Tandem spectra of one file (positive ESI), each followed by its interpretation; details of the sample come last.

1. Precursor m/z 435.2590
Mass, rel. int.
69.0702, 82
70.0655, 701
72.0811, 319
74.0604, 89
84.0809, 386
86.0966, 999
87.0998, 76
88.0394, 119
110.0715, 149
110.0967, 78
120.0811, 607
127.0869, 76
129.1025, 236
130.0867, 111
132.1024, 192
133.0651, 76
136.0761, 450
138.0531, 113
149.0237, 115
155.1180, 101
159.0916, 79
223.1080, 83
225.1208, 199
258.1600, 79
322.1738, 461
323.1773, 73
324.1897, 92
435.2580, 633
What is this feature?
Low-mass fragments fit 159.0916 C10H11N2+, 155.1180 C8H15N2O+, 136.0761 C8H10NO+, 132.1024 C6H14NO2+, 130.0867 C6H12NO2+, 129.1025 C6H13N2O+, 127.0869 C6H11N2O+, 120.0811 C8H10N+, 110.0967 C7H12N+, 110.0715 C5H8N3+, 88.0394 C3H6NO2+, 86.0966 C5H12N+, 84.0809 C5H10N+, 74.0604 C3H8NO+, 72.0811 C4H10N+, 70.0655 C4H8N+, 69.0702 C5H9+. Commonly read as 136.0761 (tyrosine immonium), 120.0811 (phenylalanine immonium), 86.0966 (leucine or isoleucine immonium), though other structures fit. Retention time: 2.8 min.

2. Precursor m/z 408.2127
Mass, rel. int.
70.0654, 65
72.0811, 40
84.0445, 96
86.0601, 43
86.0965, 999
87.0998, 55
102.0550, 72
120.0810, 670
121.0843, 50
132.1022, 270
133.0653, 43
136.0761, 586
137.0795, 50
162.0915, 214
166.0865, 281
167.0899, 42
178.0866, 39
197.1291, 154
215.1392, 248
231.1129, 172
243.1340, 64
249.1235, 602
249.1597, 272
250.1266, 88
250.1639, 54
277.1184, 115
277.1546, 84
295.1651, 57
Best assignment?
C20H30N3O6+; most likely C20H29N3O6 as [M+H]+. No structure assigned. Likely class: Polypeptides. Estimated probability 0.98. Retention time: 2.8 min.
Candidates for C20H29N3O6 [M+H]+, with the chance of each: Glu-Leu-Phe, CC(C)CC(NC(=O)C(N)CCC(=O)O)C(=O)NC(Cc1ccccc1)C(=O)O (0.08); Glu-Ile-Phe, CCC(C)C(NC(=O)C(N)CCC(=O)O)C(=O)NC(Cc1ccccc1)C(=O)O (0.03); other (0.89)
Peak formulas, by exact mass: m/z 295.1651 C15H23N2O4+; m/z 277.1546 C15H21N2O3+; m/z 277.1184 C14H17N2O4+; m/z 249.1597 C14H21N2O2+; m/z 249.1235 C13H17N2O3+; m/z 243.1340 C11H19N2O4+; m/z 231.1129 C13H15N2O2+; m/z 215.1392 C10H19N2O3+; m/z 197.1291 C10H17N2O2+; m/z 166.0865 C9H12NO2+; m/z 162.0915 C10H12NO+; m/z 136.0761 C8H10NO+; m/z 133.0653 C9H9O+; m/z 132.1022 C6H14NO2+; m/z 120.0810 C8H10N+; m/z 102.0550 C4H8NO2+; m/z 86.0965 C5H12N+; m/z 86.0601 C4H8NO+; m/z 84.0445 C4H6NO+; m/z 72.0811 C4H10N+; m/z 70.0654 C4H8N+

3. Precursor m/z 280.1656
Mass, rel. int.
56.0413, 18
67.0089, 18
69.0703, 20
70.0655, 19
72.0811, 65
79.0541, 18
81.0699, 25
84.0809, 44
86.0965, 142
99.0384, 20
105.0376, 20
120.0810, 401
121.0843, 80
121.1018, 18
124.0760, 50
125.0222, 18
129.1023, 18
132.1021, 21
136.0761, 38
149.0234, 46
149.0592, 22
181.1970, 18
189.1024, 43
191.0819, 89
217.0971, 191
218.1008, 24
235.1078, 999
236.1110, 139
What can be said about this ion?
Ion formula probably C14H22N3O3+. Estimated probability 0.86. Retention time: 2.8 min.
Peak formulas, by exact mass: m/z 235.1078 C12H15N2O3+ (loss of C2H7N); m/z 217.0971 C12H13N2O2+ (loss of C2H9NO); m/z 191.0819 C10H11N2O2+ (loss of C4H11NO); m/z 189.1024 C11H13N2O+ (loss of C3H9NO2); m/z 149.0234 C8H5O3+; m/z 124.0760 C7H10NO+; m/z 120.0810 C8H10N+; m/z 86.0965 C5H12N+; m/z 84.0809 C5H10N+; m/z 72.0811 C4H10N+

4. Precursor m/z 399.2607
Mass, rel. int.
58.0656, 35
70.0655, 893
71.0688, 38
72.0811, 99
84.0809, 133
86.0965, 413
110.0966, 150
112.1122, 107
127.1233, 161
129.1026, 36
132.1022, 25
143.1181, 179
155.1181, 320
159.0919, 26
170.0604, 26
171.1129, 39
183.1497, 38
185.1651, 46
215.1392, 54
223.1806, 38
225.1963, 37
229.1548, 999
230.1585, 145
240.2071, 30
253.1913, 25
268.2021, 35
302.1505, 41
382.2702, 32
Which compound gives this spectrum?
[M+H]+ of C19H34N4O5; a weak lead is CCC(C)C(NC(=O)C1CCCN1C(=O)C(NC(=O)C(C)N)C(C)C)C(=O)O or something close to it. Estimated probability 0.52. Retention time: 2.8 min.
Candidates for C19H34N4O5 [M+H]+, with the chance of each: CCC(C)C(NC(=O)C1CCCN1C(=O)C(NC(=O)C(C)N)C(C)C)C(=O)O (0.36); CC(C)CC(NC(=O)C1CCCN1C(=O)C(NC(=O)C(C)N)C(C)C)C(=O)O (in silico) (0.03); other (0.61)
Peak formulas, by exact mass: m/z 229.1548 C11H21N2O3+; m/z 215.1392 C10H19N2O3+; m/z 185.1651 C10H21N2O+; m/z 155.1181 C8H15N2O+; m/z 143.1181 C7H15N2O+; m/z 127.1233 C7H15N2+; m/z 112.1122 C7H14N+; m/z 110.0966 C7H12N+; m/z 86.0965 C5H12N+; m/z 84.0809 C5H10N+; m/z 72.0811 C4H10N+; m/z 70.0655 C4H8N+

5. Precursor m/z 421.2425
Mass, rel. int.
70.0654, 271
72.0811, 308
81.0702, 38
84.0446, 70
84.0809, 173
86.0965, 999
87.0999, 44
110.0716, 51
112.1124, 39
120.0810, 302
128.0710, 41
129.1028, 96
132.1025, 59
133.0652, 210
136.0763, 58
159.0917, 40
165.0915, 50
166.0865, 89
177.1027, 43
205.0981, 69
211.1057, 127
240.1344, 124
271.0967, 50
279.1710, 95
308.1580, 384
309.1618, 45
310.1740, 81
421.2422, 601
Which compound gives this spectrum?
Ion formula probably C19H34N4NaO5+. Another ion of the same compound would help confirm this. Estimated probability 0.71. Retention time: 2.8 min.
Peak formulas, by exact mass: m/z 421.2422 C19H34N4NaO5+ precursor; m/z 310.1740 C13H25N3NaO4+; m/z 308.1580 C13H23N3NaO4+; m/z 279.1710 C15H23N2O3+; m/z 240.1344 C11H18N3O3+; m/z 211.1057 C8H16N2NaO3+; m/z 205.0981 C11H13N2O2+; m/z 177.1027 C10H13N2O+; m/z 166.0865 C9H12NO2+; m/z 165.0915 C10H13O2+; m/z 136.0763 C8H10NO+; m/z 133.0652 C9H9O+; m/z 132.1025 C6H14NO2+; m/z 129.1028 C6H13N2O+; m/z 128.0710 C6H10NO2+; m/z 120.0810 C8H10N+; m/z 110.0716 C5H8N3+; m/z 86.0965 C5H12N+; m/z 84.0809 C5H10N+; m/z 84.0446 C4H6NO+; m/z 72.0811 C4H10N+; m/z 70.0654 C4H8N+

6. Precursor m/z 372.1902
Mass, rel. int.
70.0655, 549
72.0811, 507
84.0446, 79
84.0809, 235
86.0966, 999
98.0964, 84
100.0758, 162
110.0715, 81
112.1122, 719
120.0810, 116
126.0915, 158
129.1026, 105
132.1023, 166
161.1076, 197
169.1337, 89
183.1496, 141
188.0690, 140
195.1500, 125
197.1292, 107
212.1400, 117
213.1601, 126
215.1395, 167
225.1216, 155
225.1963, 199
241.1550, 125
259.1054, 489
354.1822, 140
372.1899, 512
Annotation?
Ion formula probably C18H27N3NaO4+. Another ion of the same compound would help confirm this. Estimated probability 0.72. Retention time: 2.8 min.
Peak formulas, by exact mass: m/z 372.1899 C18H27N3NaO4+ precursor; m/z 259.1054 C12H16N2NaO3+; m/z 241.1550 C12H21N2O3+; m/z 225.1963 C13H25N2O+; m/z 225.1216 C9H18N2NaO3+; m/z 215.1395 C10H19N2O3+; m/z 213.1601 C11H21N2O2+; m/z 212.1400 C10H18N3O2+; m/z 197.1292 C10H17N2O2+; m/z 195.1500 C11H19N2O+; m/z 188.0690 C9H11NNaO2+; m/z 183.1496 C10H19N2O+; m/z 169.1337 C9H17N2O+; m/z 161.1076 C10H13N2+; m/z 132.1023 C6H14NO2+; m/z 129.1026 C6H13N2O+; m/z 126.0915 C7H12NO+; m/z 120.0810 C8H10N+; m/z 112.1122 C7H14N+; m/z 110.0715 C5H8N3+; m/z 100.0758 C5H10NO+; m/z 98.0964 C6H12N+; m/z 86.0966 C5H12N+; m/z 84.0809 C5H10N+; m/z 84.0446 C4H6NO+; m/z 72.0811 C4H10N+; m/z 70.0655 C4H8N+

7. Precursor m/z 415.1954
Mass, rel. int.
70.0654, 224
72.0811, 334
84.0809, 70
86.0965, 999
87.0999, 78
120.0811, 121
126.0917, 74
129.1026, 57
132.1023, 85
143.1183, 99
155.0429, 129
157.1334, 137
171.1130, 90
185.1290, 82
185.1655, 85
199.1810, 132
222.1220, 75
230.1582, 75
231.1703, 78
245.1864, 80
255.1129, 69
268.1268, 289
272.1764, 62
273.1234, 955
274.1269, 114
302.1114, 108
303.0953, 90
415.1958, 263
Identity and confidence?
Ion formula probably C19H28N4NaO5+. Another ion of the same compound would help confirm this. Estimated probability 0.72. Retention time: 2.8 min.
Peak formulas, by exact mass: m/z 415.1958 C19H28N4NaO5+ precursor; m/z 303.0953 C13H16N2NaO5+; m/z 302.1114 C13H17N3NaO4+; m/z 273.1234 C15H17N2O3+; m/z 272.1764 C16H22N3O+; m/z 268.1268 C10H19N3NaO4+; m/z 255.1129 C15H15N2O2+; m/z 245.1864 C12H25N2O3+; m/z 231.1703 C11H23N2O3+; m/z 222.1220 C9H17N3NaO2+; m/z 199.1810 C11H23N2O+; m/z 185.1655 C10H21N2O+; m/z 185.1290 C9H17N2O2+; m/z 171.1130 C8H15N2O2+; m/z 157.1334 C8H17N2O+; m/z 155.0429 C4H8N2NaO3+; m/z 143.1183 C7H15N2O+; m/z 132.1023 C6H14NO2+; m/z 129.1026 C6H13N2O+; m/z 126.0917 C7H12NO+; m/z 120.0811 C8H10N+; m/z 86.0965 C5H12N+; m/z 84.0809 C5H10N+; m/z 72.0811 C4H10N+; m/z 70.0654 C4H8N+

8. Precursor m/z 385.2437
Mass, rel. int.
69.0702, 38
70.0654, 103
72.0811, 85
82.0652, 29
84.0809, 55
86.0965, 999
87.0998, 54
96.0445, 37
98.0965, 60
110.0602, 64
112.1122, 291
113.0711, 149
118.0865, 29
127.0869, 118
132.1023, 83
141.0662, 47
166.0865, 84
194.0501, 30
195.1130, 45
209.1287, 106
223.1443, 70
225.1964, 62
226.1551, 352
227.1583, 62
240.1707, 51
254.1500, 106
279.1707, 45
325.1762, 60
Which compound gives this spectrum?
C18H33N4O5+; most likely C18H32N4O5 as [M+H]+. No structure assigned. Estimated probability 0.73. Retention time: 2.8 min.
Peak formulas, by exact mass: m/z 325.1762 C16H25N2O5+ (loss of C2H8N2); m/z 279.1707 C15H23N2O3+; m/z 254.1500 C12H20N3O3+; m/z 240.1707 C12H22N3O2+; m/z 226.1551 C11H20N3O2+; m/z 225.1964 C13H25N2O+; m/z 223.1443 C12H19N2O2+; m/z 209.1287 C11H17N2O2+; m/z 195.1130 C10H15N2O2+; m/z 166.0865 C9H12NO2+; m/z 141.0662 C6H9N2O2+; m/z 132.1023 C6H14NO2+; m/z 127.0869 C6H11N2O+; m/z 113.0711 C5H9N2O+; m/z 112.1122 C7H14N+; m/z 110.0602 C6H8NO+; m/z 98.0965 C6H12N+; m/z 86.0965 C5H12N+; m/z 84.0809 C5H10N+; m/z 72.0811 C4H10N+; m/z 70.0654 C4H8N+

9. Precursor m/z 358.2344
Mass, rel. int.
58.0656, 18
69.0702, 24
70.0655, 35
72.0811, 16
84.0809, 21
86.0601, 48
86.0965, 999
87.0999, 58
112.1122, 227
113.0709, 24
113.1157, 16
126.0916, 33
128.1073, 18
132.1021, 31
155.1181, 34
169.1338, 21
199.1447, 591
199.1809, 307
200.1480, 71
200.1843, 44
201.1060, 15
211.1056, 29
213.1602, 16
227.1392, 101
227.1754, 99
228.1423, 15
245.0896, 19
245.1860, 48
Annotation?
Low-mass fragments fit 112.1122 C7H14N+, 86.0965 C5H12N+. Commonly read as 86.0965 (leucine or isoleucine immonium), though other structures fit. Formula candidates: C17H32N3O5+ 0.10. Retention time: 2.8 min.

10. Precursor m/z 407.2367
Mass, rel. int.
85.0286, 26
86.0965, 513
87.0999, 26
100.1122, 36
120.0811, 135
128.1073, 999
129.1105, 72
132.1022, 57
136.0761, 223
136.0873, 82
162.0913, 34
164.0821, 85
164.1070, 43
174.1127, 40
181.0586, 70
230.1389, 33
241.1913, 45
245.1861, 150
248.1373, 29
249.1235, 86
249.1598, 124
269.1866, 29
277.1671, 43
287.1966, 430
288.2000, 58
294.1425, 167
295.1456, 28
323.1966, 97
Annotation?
Low-mass fragments fit 136.0873 C7H10N3+, 136.0761 C8H10NO+, 132.1022 C6H14NO2+, 128.1073 C7H14NO+, 120.0811 C8H10N+, 86.0965 C5H12N+. Commonly read as 136.0761 (tyrosine immonium), 86.0965 (leucine or isoleucine immonium), though other structures fit. Retention time: 2.9 min.

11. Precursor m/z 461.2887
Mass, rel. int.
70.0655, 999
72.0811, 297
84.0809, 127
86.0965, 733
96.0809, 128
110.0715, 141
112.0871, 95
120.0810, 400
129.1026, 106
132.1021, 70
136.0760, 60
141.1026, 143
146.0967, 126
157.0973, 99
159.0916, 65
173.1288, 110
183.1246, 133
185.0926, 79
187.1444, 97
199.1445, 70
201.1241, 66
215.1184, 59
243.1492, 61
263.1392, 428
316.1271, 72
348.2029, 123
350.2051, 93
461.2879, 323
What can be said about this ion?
Low-mass fragments fit 173.1288 C8H17N2O2+, 159.0916 C10H11N2+, 157.0973 C7H13N2O2+, 146.0967 C10H12N+, 141.1026 C7H13N2O+, 136.0760 C8H10NO+, 132.1021 C6H14NO2+, 129.1026 C6H13N2O+, 120.0810 C8H10N+, 112.0871 C5H10N3+, 110.0715 C5H8N3+, 96.0809 C6H10N+, 86.0965 C5H12N+, 84.0809 C5H10N+, 72.0811 C4H10N+, 70.0655 C4H8N+. Commonly read as 120.0810 (phenylalanine immonium), 86.0965 (leucine or isoleucine immonium), 70.0655 (proline immonium), though other structures fit. Retention time: 2.9 min.

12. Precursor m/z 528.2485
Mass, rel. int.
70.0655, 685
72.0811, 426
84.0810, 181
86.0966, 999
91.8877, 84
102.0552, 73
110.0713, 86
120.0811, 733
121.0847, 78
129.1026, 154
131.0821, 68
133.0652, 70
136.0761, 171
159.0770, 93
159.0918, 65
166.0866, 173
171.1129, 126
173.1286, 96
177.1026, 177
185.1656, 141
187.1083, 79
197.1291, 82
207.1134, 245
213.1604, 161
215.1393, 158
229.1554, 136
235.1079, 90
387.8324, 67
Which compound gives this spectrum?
Low-mass fragments fit 173.1286 C8H17N2O2+, 171.1129 C8H15N2O2+, 166.0866 C9H12NO2+, 159.0918 C10H11N2+, 159.0770 C6H11N2O3+, 136.0761 C8H10NO+, 131.0821 C5H11N2O2+, 129.1026 C6H13N2O+, 120.0811 C8H10N+, 110.0713 C5H8N3+, 102.0552 C4H8NO2+, 86.0966 C5H12N+, 84.0810 C5H10N+, 72.0811 C4H10N+, 70.0655 C4H8N+. Commonly read as 136.0761 (tyrosine immonium), 120.0811 (phenylalanine immonium), 86.0966 (leucine or isoleucine immonium), though other structures fit. Formula candidates: C23H38N5O7S+ 0.11. Retention time: 2.9 min.

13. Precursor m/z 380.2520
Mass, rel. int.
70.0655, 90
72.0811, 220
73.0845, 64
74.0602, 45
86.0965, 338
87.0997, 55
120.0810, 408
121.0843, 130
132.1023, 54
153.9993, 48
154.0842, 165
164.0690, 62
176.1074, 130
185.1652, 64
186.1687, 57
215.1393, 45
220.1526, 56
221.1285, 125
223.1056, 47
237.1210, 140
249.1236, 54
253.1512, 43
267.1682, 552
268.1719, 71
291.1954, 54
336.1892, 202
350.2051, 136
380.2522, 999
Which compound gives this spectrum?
C18H35N3NaO4+; most likely C18H35N3O4 as [M+Na]+. No structure assigned. Estimated probability 0.87. Retention time: 2.9 min.
Peak formulas, by exact mass: m/z 380.2522 C18H35N3NaO4+ precursor; m/z 350.2051 C16H29N3NaO4+ (loss of C2H6); m/z 336.1892 C15H27N3NaO4+ (loss of C3H8); m/z 267.1682 C12H24N2NaO3+; m/z 237.1210 C10H18N2NaO3+; m/z 223.1056 C9H16N2NaO3+; m/z 215.1393 C10H19N2O3+; m/z 185.1652 C10H21N2O+; m/z 176.1074 C11H14NO+; m/z 164.0690 C7H11NNaO2+; m/z 154.0842 C6H13NNaO2+; m/z 132.1023 C6H14NO2+; m/z 120.0810 C8H10N+; m/z 86.0965 C5H12N+; m/z 74.0602 C3H8NO+; m/z 72.0811 C4H10N+; m/z 70.0655 C4H8N+

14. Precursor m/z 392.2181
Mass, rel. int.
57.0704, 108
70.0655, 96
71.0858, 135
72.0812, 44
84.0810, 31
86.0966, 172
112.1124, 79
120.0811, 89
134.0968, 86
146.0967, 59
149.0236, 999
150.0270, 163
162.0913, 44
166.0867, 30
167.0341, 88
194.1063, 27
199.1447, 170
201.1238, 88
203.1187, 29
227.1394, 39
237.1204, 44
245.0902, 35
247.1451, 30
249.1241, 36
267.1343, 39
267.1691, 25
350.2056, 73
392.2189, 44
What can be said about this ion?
C20H30N3O5+; most likely C20H29N3O5 as [M+H]+. No structure assigned. Estimated probability 0.77. Retention time: 2.9 min.
Peak formulas, by exact mass: m/z 392.2189 C20H30N3O5+ precursor; m/z 201.1238 C9H17N2O3+; m/z 199.1447 C10H19N2O2+; m/z 167.0341 C8H7O4+; m/z 162.0913 C10H12NO+; m/z 149.0236 C8H5O3+; m/z 146.0967 C10H12N+; m/z 134.0968 C9H12N+; m/z 120.0811 C8H10N+; m/z 112.1124 C7H14N+; m/z 86.0966 C5H12N+; m/z 72.0812 C4H10N+; m/z 71.0858 C5H11+; m/z 70.0655 C4H8N+; m/z 57.0704 C4H9+

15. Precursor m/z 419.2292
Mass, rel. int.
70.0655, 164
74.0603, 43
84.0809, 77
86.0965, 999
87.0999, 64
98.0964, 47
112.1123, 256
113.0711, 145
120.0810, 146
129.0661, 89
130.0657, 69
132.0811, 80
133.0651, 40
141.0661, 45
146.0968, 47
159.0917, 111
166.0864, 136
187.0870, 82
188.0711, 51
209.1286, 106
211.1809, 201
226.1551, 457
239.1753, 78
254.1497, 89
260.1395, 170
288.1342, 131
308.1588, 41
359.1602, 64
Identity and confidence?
C21H31N4O5+; most likely C21H30N4O5 as [M+H]+. No structure assigned. Estimated probability 0.76. Retention time: 2.9 min.
Peak formulas, by exact mass: m/z 359.1602 C19H23N2O5+ (loss of C2H8N2); m/z 288.1342 C15H18N3O3+; m/z 260.1395 C14H18N3O2+; m/z 254.1497 C12H20N3O3+; m/z 239.1753 C13H23N2O2+; m/z 226.1551 C11H20N3O2+; m/z 211.1809 C12H23N2O+; m/z 209.1286 C11H17N2O2+; m/z 188.0711 C11H10NO2+; m/z 187.0870 C11H11N2O+; m/z 166.0864 C9H12NO2+; m/z 159.0917 C10H11N2+; m/z 146.0968 C10H12N+; m/z 141.0661 C6H9N2O2+; m/z 132.0811 C9H10N+; m/z 130.0657 C9H8N+; m/z 129.0661 C5H9N2O2+; m/z 120.0810 C8H10N+; m/z 113.0711 C5H9N2O+; m/z 112.1123 C7H14N+; m/z 98.0964 C6H12N+; m/z 86.0965 C5H12N+; m/z 84.0809 C5H10N+; m/z 74.0603 C3H8NO+; m/z 70.0655 C4H8N+

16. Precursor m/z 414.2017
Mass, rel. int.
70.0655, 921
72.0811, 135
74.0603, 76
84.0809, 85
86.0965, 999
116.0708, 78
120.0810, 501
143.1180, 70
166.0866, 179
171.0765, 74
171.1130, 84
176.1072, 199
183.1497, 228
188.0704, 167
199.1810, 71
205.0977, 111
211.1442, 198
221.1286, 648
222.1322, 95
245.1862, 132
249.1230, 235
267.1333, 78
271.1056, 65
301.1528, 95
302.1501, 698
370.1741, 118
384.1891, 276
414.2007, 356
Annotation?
[M+H]+ of C22H27N3O5; a weak lead is Phe-Thr-Phe, CC(O)C(NC(=O)C(N)Cc1ccccc1)C(=O)NC(Cc1ccccc1)C(=O)O or something close to it. Likely class: Polypeptides. Estimated probability 0.51. Retention time: 2.9 min.
Candidates for C22H27N3O5 [M+H]+, with the chance of each: Phe-Thr-Phe, CC(O)C(NC(=O)C(N)Cc1ccccc1)C(=O)NC(Cc1ccccc1)C(=O)O (0.11); Thr-Phe-Phe, CC(O)C(N)C(=O)NC(Cc1ccccc1)C(=O)NC(Cc1ccccc1)C(=O)O (0.03); other (0.86)
Peak formulas, by exact mass: m/z 414.2007 C22H28N3O5+ precursor; m/z 302.1501 C16H20N3O3+; m/z 249.1230 C13H17N2O3+; m/z 221.1286 C12H17N2O2+; m/z 211.1442 C11H19N2O2+; m/z 205.0977 C11H13N2O2+; m/z 188.0704 C11H10NO2+; m/z 183.1497 C10H19N2O+; m/z 176.1072 C11H14NO+; m/z 171.1130 C8H15N2O2+; m/z 171.0765 C7H11N2O3+; m/z 166.0866 C9H12NO2+; m/z 143.1180 C7H15N2O+; m/z 120.0810 C8H10N+; m/z 116.0708 C5H10NO2+; m/z 86.0965 C5H12N+; m/z 84.0809 C5H10N+; m/z 74.0603 C3H8NO+; m/z 72.0811 C4H10N+; m/z 70.0655 C4H8N+

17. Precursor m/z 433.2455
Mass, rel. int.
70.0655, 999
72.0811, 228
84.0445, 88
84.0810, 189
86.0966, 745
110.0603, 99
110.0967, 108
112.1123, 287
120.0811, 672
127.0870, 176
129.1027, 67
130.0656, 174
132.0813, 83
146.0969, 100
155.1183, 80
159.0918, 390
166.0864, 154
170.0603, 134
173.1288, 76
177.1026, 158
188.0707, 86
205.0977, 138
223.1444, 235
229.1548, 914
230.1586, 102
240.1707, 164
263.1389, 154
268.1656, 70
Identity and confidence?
Ion formula probably C22H33N4O5+. Estimated probability 0.52. Retention time: 2.9 min.
Peak formulas, by exact mass: m/z 268.1656 C13H22N3O3+; m/z 263.1389 C14H19N2O3+; m/z 240.1707 C12H22N3O2+; m/z 229.1548 C11H21N2O3+; m/z 223.1444 C12H19N2O2+; m/z 205.0977 C11H13N2O2+; m/z 188.0707 C11H10NO2+; m/z 177.1026 C10H13N2O+; m/z 173.1288 C8H17N2O2+; m/z 170.0603 C11H8NO+; m/z 166.0864 C9H12NO2+; m/z 159.0918 C10H11N2+; m/z 155.1183 C8H15N2O+; m/z 146.0969 C10H12N+; m/z 132.0813 C9H10N+; m/z 130.0656 C9H8N+; m/z 129.1027 C6H13N2O+; m/z 127.0870 C6H11N2O+; m/z 120.0811 C8H10N+; m/z 112.1123 C7H14N+; m/z 110.0967 C7H12N+; m/z 110.0603 C6H8NO+; m/z 86.0966 C5H12N+; m/z 84.0810 C5H10N+; m/z 84.0445 C4H6NO+; m/z 72.0811 C4H10N+; m/z 70.0655 C4H8N+

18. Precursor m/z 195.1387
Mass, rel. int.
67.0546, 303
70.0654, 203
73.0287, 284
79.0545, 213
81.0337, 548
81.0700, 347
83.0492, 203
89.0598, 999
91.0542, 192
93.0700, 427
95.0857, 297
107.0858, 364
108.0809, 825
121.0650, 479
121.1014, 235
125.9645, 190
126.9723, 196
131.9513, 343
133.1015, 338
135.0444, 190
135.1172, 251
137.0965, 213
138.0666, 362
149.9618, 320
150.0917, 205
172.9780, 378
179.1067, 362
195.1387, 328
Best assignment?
Mass differences fit C2H4O2 to 135.1172. Low-mass fragments fit 150.0917 C9H12NO+, 138.0666 C6H8N3O+, 137.0965 C9H13O+, 135.1172 C10H15+, 133.1015 C10H13+, 121.1014 C9H13+, 121.0650 C8H9O+, 107.0858 C8H11+, 95.0857 C7H11+, 93.0700 C7H9+, 91.0542 C7H7+, 89.0598 C4H9O2+, 83.0492 C5H7O+, 81.0700 C6H9+, 81.0337 C5H5O+, 79.0545 C6H7+, 73.0287 C3H5O2+, 67.0546 C5H7+. Commonly read as 91.0542 (benzyl or tropylium), 89.0598 (polyethylene glycol unit), though other structures fit. Retention time: 2.9 min.

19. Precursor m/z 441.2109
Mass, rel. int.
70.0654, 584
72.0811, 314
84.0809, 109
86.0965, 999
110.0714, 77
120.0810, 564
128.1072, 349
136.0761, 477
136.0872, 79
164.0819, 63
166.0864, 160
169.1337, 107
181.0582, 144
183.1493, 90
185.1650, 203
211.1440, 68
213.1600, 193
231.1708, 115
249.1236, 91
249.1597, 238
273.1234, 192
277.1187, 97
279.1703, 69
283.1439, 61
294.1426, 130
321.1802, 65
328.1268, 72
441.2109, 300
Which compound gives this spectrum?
C21H30N4NaO5+; most likely C21H30N4O5 as [M+Na]+. No structure assigned. Another ion of the same compound would help confirm this. Estimated probability 0.70. Retention time: 2.9 min.
Peak formulas, by exact mass: m/z 441.2109 C21H30N4NaO5+ precursor; m/z 328.1268 C15H19N3NaO4+; m/z 294.1426 C12H21N3NaO4+; m/z 283.1439 C17H19N2O2+; m/z 279.1703 C15H23N2O3+; m/z 277.1187 C14H17N2O4+; m/z 273.1234 C15H17N2O3+; m/z 249.1597 C14H21N2O2+; m/z 249.1236 C13H17N2O3+; m/z 231.1708 C11H23N2O3+; m/z 213.1600 C11H21N2O2+; m/z 211.1440 C11H19N2O2+; m/z 185.1650 C10H21N2O+; m/z 183.1493 C10H19N2O+; m/z 181.0582 C6H10N2NaO3+; m/z 169.1337 C9H17N2O+; m/z 166.0864 C9H12NO2+; m/z 164.0819 C8H10N3O+; m/z 136.0872 C7H10N3+; m/z 136.0761 C8H10NO+; m/z 128.1072 C7H14NO+; m/z 120.0810 C8H10N+; m/z 110.0714 C5H8N3+; m/z 86.0965 C5H12N+; m/z 84.0809 C5H10N+; m/z 72.0811 C4H10N+; m/z 70.0654 C4H8N+

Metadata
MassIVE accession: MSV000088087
